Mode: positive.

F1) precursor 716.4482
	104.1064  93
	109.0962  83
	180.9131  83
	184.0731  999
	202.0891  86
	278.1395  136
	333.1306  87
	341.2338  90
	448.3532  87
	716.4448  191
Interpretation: Tentatively the lipid PS 31:3 (C37H66NO10P, [M+H]+). RT 8.0 min.
Peak assignments: 104.1064 = C5H14NO+; 278.1395 = C15H20NO4+; 333.1306 = C11H26O9P+; 341.2338 = C19H33O5+; 448.3532 = C24H51NO4P+; 716.4448 = precursor

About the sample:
Species: Mus musculus
Mass spectrometer: maXis
Run details: method: extraction ethanol-water (9:1); C18 positive ESI; extract: ethanol-water (9:1); genotype: germ free; sex: female; health: healthy
Dataset: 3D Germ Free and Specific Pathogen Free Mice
